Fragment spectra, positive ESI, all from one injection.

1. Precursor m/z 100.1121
55.0548|72(C4H7+)  58.0292|14  58.0656|13(C3H8N+)  59.0609|83  60.0447|12  83.0858|100(C6H11+)  100.1121|75(C6H14N+ precursor)
Which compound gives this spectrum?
[M+H]+ of C6H13N, probably Cyclohexylamine, NC1CCCCC1. Class: Organonitrogen compounds. Confidence 0.78. It comes off at 11.3 min.
Chance of each structure for C6H13N [M+H]+: Cyclohexylamine, NC1CCCCC1, p=0.78; other, p=0.22

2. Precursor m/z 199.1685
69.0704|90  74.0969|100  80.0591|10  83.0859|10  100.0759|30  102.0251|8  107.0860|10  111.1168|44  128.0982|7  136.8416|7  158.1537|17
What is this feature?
C12H23O2+; most likely C12H22O2 as [M+H]+. No structure assigned. It comes off at 11.3 min.

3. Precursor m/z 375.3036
67.0547|10(C5H7+)  69.0704|52(C5H9+)  81.0702|35(C6H9+)  83.0860|33(C6H11+)  93.0703|10(C7H9+)  95.0859|28(C7H11+)  109.1015|24(C8H13+)  121.1011|28(C9H13+)  135.1166|35(C10H15+)  149.1327|14(C11H17+)  209.1329|11(C16H17+)  247.2413|23(C18H31+)  249.1630|45(C19H21+)  250.1709|23(C19H22+•)  251.1788|10(C19H23+)  265.2521|25  339.2871|30  375.3029|100(C28H39+ precursor)
What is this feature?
Tentative composition C28H39+. This ion alone may not settle the call. Confidence 0.90. It comes off at 11.4 min.

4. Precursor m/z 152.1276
57.0341|9(C3H5O+)  59.0498|28(C3H7O+)  69.0341|46(C4H5O+)  73.0654|100(C4H9O+ from *CCOCC)  89.0024|6  89.0600|57(C4H9O2+)  90.0233|4  90.0638|4  97.0097|6  99.0444|10  115.9638|7  117.0912|20(C6H13O2+)  130.0463|4  135.1011|39(C6H15O3+)  148.8097|5
What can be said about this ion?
[M+NH4]+ of C6H14O3, probably 2-(2-Ethoxyethoxy)ethanol, CCOCCOCCO. Class: Organooxygen compounds. Confidence 0.78. It comes off at 11.4 min.
Chance of each structure for C6H14O3 [M+NH4]+: 2-(2-Ethoxyethoxy)ethanol, CCOCCOCCO, p=0.78; other, p=0.22

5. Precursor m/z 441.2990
69.0703|11(C5H9+)  81.0703|8(C6H9+)  83.0859|23(C6H11+)  95.0861|7(C7H11+)  107.0858|11(C8H11+)  109.0648|9(C7H9O+)  119.1523|7  122.1089|12  133.1010|14(C10H13+)  140.1194|11  151.1116|34(C10H15O+)  179.1424|8(C12H19O+)  197.0965|11(C14H13O+)  229.1227|28(C15H17O2+)  230.1292|100(C15H18O2+•)  231.1370|67(C15H19O2+)  257.1541|7(C17H21O2+)  283.1700|12(C19H23O2+)
Best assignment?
C28H41O4+; most likely C28H40O4 as [M+H]+. No structure assigned. Confidence 0.75. It comes off at 11.5 min.

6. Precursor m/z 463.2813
81.0703|6(C6H9+)  169.9805|6  185.1143|13(C8H18NaO3+)  355.2238|45(C21H32NaO3+)  463.2820|100(C28H40NaO4+ precursor)
Identity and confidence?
[M+Na]+ of C28H40O4; best candidate, uncertain: Jiangxienone, CC(C)C(C)C=CC(C)C1CCC2C(=CC(=O)OC3(C)CCC=CC3=O)C(=O)CCC21C. This scan alone may not settle the call. Confidence 0.65. It comes off at 11.5 min.
Chance of each structure for C28H40O4 [M+Na]+: Jiangxienone, CC(C)C(C)C=CC(C)C1CCC2C(=CC(=O)OC3(C)CCC=CC3=O)C(=O)CCC21C, p=0.65; other, p=0.35

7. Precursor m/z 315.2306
69.0704|34(C5H9+)  81.0703|7(C6H9+)  83.0860|7(C6H11+)  91.0546|22(C7H7+)  92.0580|6  93.0702|9(C7H9+)  95.0859|7(C7H11+)  105.0699|5(C8H9+)  107.0857|10(C8H11+)  121.1012|6(C9H13+)  145.1013|4(C11H13+)  149.0239|6  149.1321|33(C11H17+)  159.1165|6(C12H15+)  184.9695|4  187.1117|5(C13H15O+)  278.9789|5  315.2303|100(C21H31O2+ precursor)
What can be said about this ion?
Tentative composition C21H31O2+. Confidence 0.76. It comes off at 11.5 min.

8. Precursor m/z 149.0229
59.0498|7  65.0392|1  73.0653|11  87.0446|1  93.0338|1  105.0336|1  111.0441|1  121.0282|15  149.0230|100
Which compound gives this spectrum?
Ion formula C8H5O3+; adduct and structure open. It comes off at 11.5 min.

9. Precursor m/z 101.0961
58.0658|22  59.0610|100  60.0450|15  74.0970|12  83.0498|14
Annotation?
By mass alone: 59.0610 C2H7N2+, 58.0658 C3H8N+. It comes off at 11.6 min.

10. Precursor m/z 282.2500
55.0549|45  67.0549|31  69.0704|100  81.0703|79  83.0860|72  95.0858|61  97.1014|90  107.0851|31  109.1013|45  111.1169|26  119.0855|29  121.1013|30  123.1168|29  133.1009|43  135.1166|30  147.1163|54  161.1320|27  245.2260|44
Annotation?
Ion formula C18H33O2+; adduct and structure open. Class: Fatty Acyls. What was isolated is the M+1 isotope of that ion. Confidence 0.96. It comes off at 11.6 min.

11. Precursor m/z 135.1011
59.0499|6(C3H7O+)  73.0653|100(C4H9O+ from *CCOCC)  74.0684|3  89.0600|23(C4H9O2+)  91.0542|2
What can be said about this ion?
[M+H]+ of C6H14O3, probably 2-(2-Ethoxyethoxy)ethanol, CCOCCOCCO. Class: Organooxygen compounds. Confidence 0.80. It comes off at 11.6 min.
Chance of each structure for C6H14O3 [M+H]+: 2-(2-Ethoxyethoxy)ethanol, CCOCCOCCO, p=0.80; other, p=0.20

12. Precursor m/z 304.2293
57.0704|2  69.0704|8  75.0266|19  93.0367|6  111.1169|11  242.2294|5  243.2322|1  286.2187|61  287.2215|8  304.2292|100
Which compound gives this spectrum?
Ranked ion formulas (unconfirmed): C16H34NO2S+ (score 0.63, explains 74%). If right, neutral C16H33NO2S, [M+H]+. Under C16H34NO2S+: main product ions: 286.2187 C16H32NOS+, 111.1169 C8H15+, 93.0367 C3H9OS+, 75.0266 C3H7S+, 69.0704 C5H9+. Mass differences fit H2O to 286.2187. It comes off at 11.6 min.

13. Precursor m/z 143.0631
69.0453|47(C3H5N2+)  73.0653|7  75.0265|9(C3H7S+)  79.8725|5  89.0603|8  93.0370|6  97.1018|6  114.0914|7  125.0235|12  143.0632|100(C6H11N2S+ precursor)
Best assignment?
C6H11N2S+; most likely C6H10N2S as [M+H]+. No structure assigned. This scan alone may not settle the call. Confidence 0.87. It comes off at 11.6 min.
Chance of each structure for C6H10N2S [M+H]+: 2-pyrazol-1-ylpropane-2-thiol, CC(C)(S)n1cccn1, p=0.12; 3-imidazol-1-ylpropane-1-thiol, SCCCn1ccnc1, p=0.05; 1-imidazol-1-ylpropane-2-thiol, CC(S)Cn1ccnc1, p=0.04; other, p=0.79

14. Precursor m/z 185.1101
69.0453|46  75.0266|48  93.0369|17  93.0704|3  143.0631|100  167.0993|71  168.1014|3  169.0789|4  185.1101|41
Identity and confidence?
Mass differences fit H2O to 167.0993, C3H6 to 143.0631. By mass alone: 69.0453 C3H5N2+. It comes off at 11.6 min.

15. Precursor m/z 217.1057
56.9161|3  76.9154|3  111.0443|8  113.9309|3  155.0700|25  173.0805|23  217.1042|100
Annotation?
Ranked ion formulas (unconfirmed): C10H17O5+ (score 0.32, explains 71%). By mass alone: 111.0443 C6H7O2+. It comes off at 11.7 min.

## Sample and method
Organisms in the study include: Bacteria, Fungi
Acquired on: Q Exactive Plus
Setting: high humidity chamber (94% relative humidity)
Material: building material coupon swab
Project: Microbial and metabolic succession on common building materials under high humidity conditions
